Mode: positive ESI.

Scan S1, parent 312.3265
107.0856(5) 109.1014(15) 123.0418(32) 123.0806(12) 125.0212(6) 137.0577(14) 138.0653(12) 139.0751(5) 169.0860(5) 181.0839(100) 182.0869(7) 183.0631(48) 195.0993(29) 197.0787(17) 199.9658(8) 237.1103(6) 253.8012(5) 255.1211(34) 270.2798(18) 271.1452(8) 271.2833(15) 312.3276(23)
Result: Precursor loses C3H6 to 270.2798. By mass alone: 109.1014 C8H13+, 107.0856 C8H11+. Observed at 8.6 min.

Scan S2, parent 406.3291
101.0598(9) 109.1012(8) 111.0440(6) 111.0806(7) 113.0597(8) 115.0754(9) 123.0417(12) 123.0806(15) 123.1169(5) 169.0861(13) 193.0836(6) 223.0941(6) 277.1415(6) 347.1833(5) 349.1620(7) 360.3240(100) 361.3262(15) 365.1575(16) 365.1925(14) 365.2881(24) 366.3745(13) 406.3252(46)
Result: Likely formula C23H45NO3 ([M+Na]+, ion C23H45NNaO3+). Another ion of the same compound would help confirm this. Observed at 8.5 min.
Peak assignments: 406.3252 C23H45NNaO3+ (precursor); 360.3240 C22H43NNaO+ (loss of CH2O2); 193.0836 C9H14NaO3+; 169.0861 C9H13O3+; 123.1169 C9H15+; 115.0754 C6H11O2+; 113.0597 C6H9O2+; 111.0806 C7H11O+; 111.0440 C6H7O2+; 109.1012 C8H13+; 101.0598 C5H9O2+

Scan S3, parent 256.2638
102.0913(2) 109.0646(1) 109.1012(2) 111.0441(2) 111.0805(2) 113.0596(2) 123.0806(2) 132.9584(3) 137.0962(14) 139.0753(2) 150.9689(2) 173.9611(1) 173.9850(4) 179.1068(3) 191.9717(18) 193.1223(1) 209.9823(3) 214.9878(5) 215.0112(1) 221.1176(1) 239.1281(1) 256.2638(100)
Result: Tentative composition C16H34NO+. May be an in-source fragment. Observed at 8.2 min.

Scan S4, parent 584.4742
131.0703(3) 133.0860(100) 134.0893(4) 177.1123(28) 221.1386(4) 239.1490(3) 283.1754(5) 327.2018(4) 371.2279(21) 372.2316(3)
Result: Tentative composition C30H66NO9+. Likely class: Organooxygen compounds. Observed at 8.2 min.
Peak assignments: 371.2279 C16H35O9+; 327.2018 C14H31O8+; 283.1754 C12H27O7+; 221.1386 C10H21O5+; 177.1123 C8H17O4+; 133.0860 C6H13O3+
Candidates for C30H62O9 [M+NH4]+, with the chance of each: CCCCCCCCCCCCCCOCCOCCOCCOCCOCCOCCOCCOCCO 47%; not listed 53%

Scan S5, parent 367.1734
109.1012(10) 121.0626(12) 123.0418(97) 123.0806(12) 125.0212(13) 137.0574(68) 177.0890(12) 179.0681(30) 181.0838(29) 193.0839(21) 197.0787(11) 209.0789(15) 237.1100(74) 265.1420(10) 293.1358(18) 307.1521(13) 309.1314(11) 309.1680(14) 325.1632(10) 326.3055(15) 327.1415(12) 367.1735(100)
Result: Likely formula C17H28O7 ([M+Na]+, ion C17H28NaO7+). Observed at 8.5 min.
Peak assignments: 367.1735 C17H28NaO7+ (precursor); 327.1415 C14H24NaO7+ (loss of C3H4); 325.1632 C15H26NaO6+ (loss of C2H2O); 309.1680 C15H26NaO5+ (loss of C2H2O2); 309.1314 C14H22NaO6+ (loss of C3H6O); 307.1521 C15H24NaO5+ (loss of C2H4O2); 293.1358 C14H22NaO5+ (loss of C3H6O2); 265.1420 C13H22NaO4+ (loss of C4H6O3); 237.1100 C11H18NaO4+ (loss of C6H10O3); 209.0789 C9H14NaO4+ (loss of C8H14O3); 197.0787 C8H14NaO4+ (loss of C9H14O3); 193.0839 C9H14NaO3+ (loss of C8H14O4); 181.0838 C8H14NaO3+ (loss of C9H14O4); 179.0681 C8H12NaO3+ (loss of C9H16O4); 177.0890 C9H14NaO2+ (loss of C8H14O5); 137.0574 C6H10NaO2+; 125.0212 C4H6NaO3+; 121.0626 C6H10NaO+; 109.1012 C8H13+

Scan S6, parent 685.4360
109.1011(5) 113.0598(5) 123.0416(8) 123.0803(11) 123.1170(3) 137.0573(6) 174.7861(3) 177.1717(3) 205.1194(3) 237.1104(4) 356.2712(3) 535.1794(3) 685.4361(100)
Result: The ion is C42H63NaO4P+. Another ion of the same compound would help confirm this. Observed at 8.6 min.

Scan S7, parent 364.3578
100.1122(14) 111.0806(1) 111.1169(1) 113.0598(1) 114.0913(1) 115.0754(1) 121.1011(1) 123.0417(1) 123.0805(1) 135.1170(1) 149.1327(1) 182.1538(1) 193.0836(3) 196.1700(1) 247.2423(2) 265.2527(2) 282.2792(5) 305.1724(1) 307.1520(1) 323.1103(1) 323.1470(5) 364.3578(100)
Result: A weak lead: FA 18:1 amide of cyclohexylamine, C24H45NO, [M+H]+. Observed at 8.8 min.
Peak assignments: 364.3578 C24H46NO+ (precursor); 282.2792 C18H36NO+ (loss of C6H10); 265.2527 C18H33O+ (loss of C6H13N); 247.2423 C18H31+ (loss of C6H15NO); 196.1700 C12H22NO+ (loss of C12H24); 182.1538 C11H20NO+ (loss of C13H26); 149.1327 C11H17+; 135.1170 C10H15+; 114.0913 C6H12NO+; 111.1169 C8H15+; 111.0806 C7H11O+; 100.1122 C6H14N+

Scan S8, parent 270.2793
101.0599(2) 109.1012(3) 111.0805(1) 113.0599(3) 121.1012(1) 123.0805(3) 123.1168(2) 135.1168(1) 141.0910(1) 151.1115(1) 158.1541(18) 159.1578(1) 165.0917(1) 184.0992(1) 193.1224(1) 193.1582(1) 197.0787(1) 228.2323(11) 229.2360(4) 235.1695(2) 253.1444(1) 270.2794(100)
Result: Likely formula C17H35NO ([M+H]+, ion C17H36NO+). Observed at 8.3 min.
Peak assignments: 270.2794 C17H36NO+ (precursor); 228.2323 C14H30NO+ (loss of C3H6); 158.1541 C9H20NO+ (loss of C8H16); 135.1168 C10H15+ (loss of C7H21NO); 123.1168 C9H15+ (loss of C8H21NO); 111.0805 C7H11O+ (loss of C10H25N); 109.1012 C8H13+ (loss of C9H23NO)
Candidates for C17H35NO [M+H]+, with the chance of each: N-octylnonanamide, CCCCCCCCNC(=O)CCCCCCCC 21%; not listed 79%

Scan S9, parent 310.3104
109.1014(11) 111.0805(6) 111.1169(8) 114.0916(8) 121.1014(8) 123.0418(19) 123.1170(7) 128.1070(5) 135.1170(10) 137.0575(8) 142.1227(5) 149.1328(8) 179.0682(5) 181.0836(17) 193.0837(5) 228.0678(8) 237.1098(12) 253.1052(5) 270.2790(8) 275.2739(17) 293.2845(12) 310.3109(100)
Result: The ion is C20H40NO+. Observed at 8.7 min.
Peak assignments: 310.3109 C20H40NO+ (precursor); 293.2845 C20H37O+ (loss of NH3); 275.2739 C20H35+ (loss of H2O + NH3); 270.2790 C17H36NO+ (loss of C3H4); 149.1328 C11H17+ (loss of C9H23NO); 142.1227 C8H16NO+ (loss of C12H24); 135.1170 C10H15+ (loss of C10H25NO); 128.1070 C7H14NO+ (loss of C13H26); 123.1170 C9H15+ (loss of C11H25NO); 114.0916 C6H12NO+ (loss of C14H28); 111.1169 C8H15+ (loss of C12H25NO); 111.0805 C7H11O+ (loss of C13H29N); 109.1014 C8H13+

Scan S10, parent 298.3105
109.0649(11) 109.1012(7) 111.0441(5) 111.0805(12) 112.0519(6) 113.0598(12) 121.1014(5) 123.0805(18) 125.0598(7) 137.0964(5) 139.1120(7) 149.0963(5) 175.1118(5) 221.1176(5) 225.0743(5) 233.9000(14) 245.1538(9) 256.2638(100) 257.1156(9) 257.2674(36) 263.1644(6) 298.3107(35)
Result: Likely formula C19H39NO ([M+H]+, ion C19H40NO+). Observed at 8.5 min.
Peak assignments: 298.3107 C19H40NO+ (precursor); 256.2638 C16H34NO+ (loss of C3H6); 139.1120 C9H15O+ (loss of C10H25N); 111.0805 C7H11O+ (loss of C12H29N); 109.1012 C8H13+ (loss of C11H27NO)
Candidates for C19H39NO [M+H]+, with the chance of each: Hexadecanoic acid propylamide, CCCCCCCCCCCCCCCC(=O)NCCC 9%; Palmitoylisopropylamide, CCCCCCCCCCCCCCCC(=O)NC(C)C 4%; not listed 87%

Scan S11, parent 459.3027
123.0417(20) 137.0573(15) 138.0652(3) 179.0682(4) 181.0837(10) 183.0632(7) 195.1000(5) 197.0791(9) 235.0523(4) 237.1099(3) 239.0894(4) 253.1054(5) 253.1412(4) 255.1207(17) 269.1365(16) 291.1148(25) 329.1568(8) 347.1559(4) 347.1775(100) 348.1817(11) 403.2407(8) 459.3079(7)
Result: Likely formula C28H43O3P ([M+H]+, ion C28H44O3P+). Likely class: Benzene and substituted derivatives. Observed at 8.8 min.
Peak assignments: 459.3079 C28H44O3P+ (precursor); 403.2407 C24H36O3P+ (loss of C4H8); 347.1775 C20H28O3P+ (loss of C8H16); 291.1148 C16H20O3P+ (loss of C12H24)
Candidates for C28H43O3P [M+H]+, with the chance of each: bis(2,4-ditert-butylphenyl) hydrogen phosphite, CC(C)(C)c1ccc(OP(O)Oc2ccc(C(C)(C)C)cc2C(C)(C)C)c(C(C)(C)C)c1 47%; bis(3,4-ditert-butylphenyl) hydrogen phosphite, CC(C)(C)c1ccc(OP(O)Oc2ccc(C(C)(C)C)c(C(C)(C)C)c2)cc1C(C)(C)C 4%; bis(2,6-ditert-butylphenyl) hydrogen phosphite, CC(C)(C)c1cccc(C(C)(C)C)c1OP(O)Oc1c(C(C)(C)C)cccc1C(C)(C)C 4%; not listed 45%

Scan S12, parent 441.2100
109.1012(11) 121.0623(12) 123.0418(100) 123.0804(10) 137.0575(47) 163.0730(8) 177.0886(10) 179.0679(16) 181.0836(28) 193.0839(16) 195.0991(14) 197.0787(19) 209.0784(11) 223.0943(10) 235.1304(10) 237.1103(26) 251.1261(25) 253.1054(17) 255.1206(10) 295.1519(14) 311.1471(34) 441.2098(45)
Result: Likely formula C20H34O9 ([M+Na]+, ion C20H34NaO9+). Observed at 8.6 min.
Peak assignments: 441.2098 C20H34NaO9+ (precursor); 311.1471 C14H24NaO6+ (loss of C6H10O3); 295.1519 C14H24NaO5+ (loss of C6H10O4); 255.1206 C11H20NaO5+ (loss of C9H14O4); 253.1054 C11H18NaO5+ (loss of C9H16O4); 251.1261 C12H20NaO4+ (loss of C8H14O5); 237.1103 C11H18NaO4+; 235.1304 C12H20NaO3+; 223.0943 C10H16NaO4+; 209.0784 C9H14NaO4+; 197.0787 C8H14NaO4+; 195.0991 C9H16NaO3+; 193.0839 C9H14NaO3+; 181.0836 C8H14NaO3+; 179.0679 C8H12NaO3+; 177.0886 C9H14NaO2+; 163.0730 C8H12NaO2+; 137.0575 C6H10NaO2+; 121.0623 C6H10NaO+; 109.1012 C8H13+

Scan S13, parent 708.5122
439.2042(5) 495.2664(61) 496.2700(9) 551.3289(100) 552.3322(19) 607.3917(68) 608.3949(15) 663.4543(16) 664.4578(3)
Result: Precursor loses C2H7N to 663.4543. Tentative formulas, best first: C44H71NO4P+ (score 0.13, explains 73%). Observed at 8.7 min.

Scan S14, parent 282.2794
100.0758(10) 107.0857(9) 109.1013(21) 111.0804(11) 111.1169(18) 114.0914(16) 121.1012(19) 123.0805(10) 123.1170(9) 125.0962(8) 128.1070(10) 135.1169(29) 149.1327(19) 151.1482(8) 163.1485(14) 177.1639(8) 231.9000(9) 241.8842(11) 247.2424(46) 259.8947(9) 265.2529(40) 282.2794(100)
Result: A weak lead: FA 18:1 amide, C18H35NO, [M+H]+. Observed at 8.3 min.
Peak assignments: 282.2794 C18H36NO+ (precursor); 265.2529 C18H33O+ (loss of NH3); 247.2424 C18H31+ (loss of H2O + NH3); 151.1482 C11H19+ (loss of C7H17NO); 149.1327 C11H17+ (loss of C7H19NO); 135.1169 C10H15+ (loss of C8H21NO); 128.1070 C7H14NO+ (loss of C11H22); 125.0962 C8H13O+ (loss of C10H23N); 123.1170 C9H15+ (loss of C9H21NO); 114.0914 C6H12NO+ (loss of C12H24); 111.1169 C8H15+ (loss of C10H21NO); 111.0804 C7H11O+ (loss of C11H25N); 109.1013 C8H13+ (loss of C10H23NO); 107.0857 C8H11+ (loss of C10H25NO); 100.0758 C5H10NO+ (loss of C13H26)

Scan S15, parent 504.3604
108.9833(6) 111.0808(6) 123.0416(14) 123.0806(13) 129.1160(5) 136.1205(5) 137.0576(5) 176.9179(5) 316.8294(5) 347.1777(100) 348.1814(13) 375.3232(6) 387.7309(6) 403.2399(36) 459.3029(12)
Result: Precursor loses C2H7N to 459.3029. By mass alone: 111.0808 C7H11O+. Observed at 8.8 min.

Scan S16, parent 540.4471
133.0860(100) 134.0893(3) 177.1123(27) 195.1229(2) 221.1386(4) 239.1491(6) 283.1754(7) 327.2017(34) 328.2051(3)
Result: [M+NH4]+ of C28H58O8; a weak lead is CCCCCCCCCCCCCCOCCOCCOCCOCCOCCOCCOCCO or something close to it. Likely class: Organooxygen compounds. Observed at 8.2 min.
Peak assignments: 327.2017 C14H31O8+; 283.1754 C12H27O7+; 239.1491 C10H23O6+
Candidates for C28H58O8 [M+NH4]+, with the chance of each: CCCCCCCCCCCCCCOCCOCCOCCOCCOCCOCCOCCO 51%; CCCCCCCCCCCCC(C)OCCOCCOCCOCCOCCOCCOCCO (in silico) 3%; not listed 46%

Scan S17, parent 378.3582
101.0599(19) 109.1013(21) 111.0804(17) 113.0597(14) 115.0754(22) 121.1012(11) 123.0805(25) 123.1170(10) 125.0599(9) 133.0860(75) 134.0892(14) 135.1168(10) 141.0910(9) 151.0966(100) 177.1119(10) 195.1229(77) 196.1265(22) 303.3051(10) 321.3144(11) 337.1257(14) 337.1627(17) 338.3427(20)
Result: [M+NH4]+ of C21H44O4; a weak lead is 2-[2-(2-pentadecoxyethoxy)ethoxy]ethanol, CCCCCCCCCCCCCCCOCCOCCOCCO or something close to it. Observed at 8.1 min.
Peak assignments: 151.0966 C6H15O4+; 141.0910 C8H13O2+; 135.1168 C10H15+; 123.1170 C9H15+; 115.0754 C6H11O2+; 113.0597 C6H9O2+; 111.0804 C7H11O+; 109.1013 C8H13+; 101.0599 C5H9O2+
Candidates for C21H44O4 [M+NH4]+, with the chance of each: 2-[2-(2-pentadecoxyethoxy)ethoxy]ethanol, CCCCCCCCCCCCCCCOCCOCCOCCO 54%; not listed 46%

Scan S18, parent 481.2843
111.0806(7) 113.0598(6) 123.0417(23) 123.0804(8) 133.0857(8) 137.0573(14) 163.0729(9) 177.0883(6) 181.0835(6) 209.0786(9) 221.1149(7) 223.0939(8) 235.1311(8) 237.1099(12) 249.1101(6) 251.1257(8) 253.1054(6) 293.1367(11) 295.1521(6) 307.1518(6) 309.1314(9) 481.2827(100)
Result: The ion is C28H43NaO3P+. Another ion of the same compound would help confirm this. Observed at 8.8 min.

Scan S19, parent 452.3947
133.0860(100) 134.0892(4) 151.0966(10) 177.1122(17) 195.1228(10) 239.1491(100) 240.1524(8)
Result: Likely formula C24H50O6 ([M+NH4]+, ion C24H54NO6+). Likely class: Organooxygen compounds. Observed at 8.3 min.
Peak assignments: 239.1491 C10H23O6+; 195.1228 C8H19O5+; 151.0966 C6H15O4+
Candidates for C24H50O6 [M+NH4]+, with the chance of each: CCCCCCCCCCCCCCOCCOCCOCCOCCOCCO 30%; CCCCCCCCCCCCC(C)OCCOCCOCCOCCOCCO (in silico) 5%; not listed 65%

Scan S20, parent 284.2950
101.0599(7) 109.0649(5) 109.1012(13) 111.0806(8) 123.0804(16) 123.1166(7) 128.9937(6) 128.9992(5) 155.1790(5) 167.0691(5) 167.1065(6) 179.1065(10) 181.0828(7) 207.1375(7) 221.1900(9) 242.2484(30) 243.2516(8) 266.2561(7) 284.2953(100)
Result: Likely formula C18H37NO ([M+H]+, ion C18H38NO+). Observed at 8.4 min.

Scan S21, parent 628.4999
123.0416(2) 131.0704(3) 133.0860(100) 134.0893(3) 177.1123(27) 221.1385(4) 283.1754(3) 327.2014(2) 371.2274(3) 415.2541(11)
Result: [M+NH4]+ of C32H66O10; a weak lead is CCCCCCCCCCCCCCOCCOCCOCCOCCOCCOCCOCCOCCOCCO or something close to it. Likely class: Organooxygen compounds. Observed at 8.2 min.
Peak assignments: 415.2541 C18H39O10+; 177.1123 C8H17O4+; 133.0860 C6H13O3+
Candidates for C32H66O10 [M+NH4]+, with the chance of each: CCCCCCCCCCCCCCOCCOCCOCCOCCOCCOCCOCCOCCOCCO 52%; not listed 48%

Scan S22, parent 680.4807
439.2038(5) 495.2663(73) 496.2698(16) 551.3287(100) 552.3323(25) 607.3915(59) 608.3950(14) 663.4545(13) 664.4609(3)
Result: [M+NH4]+ of C42H63O4P, probably Tris(2,4-di-tert-butylphenyl)phosphate, CC(C)(C)c1ccc(OP(=O)(Oc2ccc(C(C)(C)C)cc2C(C)(C)C)Oc2ccc(C(C)(C)C)cc2C(C)(C)C)c(C(C)(C)C)c1. Likely class: Organic phosphoric acids and derivatives. Observed at 8.7 min.
Peak assignments: 663.4545 C42H64O4P+ (loss of NH3); 607.3915 C38H56O4P+ (loss of C4H11N); 551.3287 C34H48O4P+ (loss of C8H19N); 495.2663 C30H40O4P+ (loss of C12H27N); 439.2038 C26H32O4P+
Candidates for C42H63O4P [M+NH4]+, with the chance of each: Tris(2,4-di-tert-butylphenyl)phosphate, CC(C)(C)c1ccc(OP(=O)(Oc2ccc(C(C)(C)C)cc2C(C)(C)C)Oc2ccc(C(C)(C)C)cc2C(C)(C)C)c(C(C)(C)C)c1 80%; not listed 20%

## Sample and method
Acquired on: Q Exactive
Method: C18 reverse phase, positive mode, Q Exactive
Run type: blank
Project: Populus trees 153 microbial isolates
Tags: Populus tree, Plant-microbiome
Accession: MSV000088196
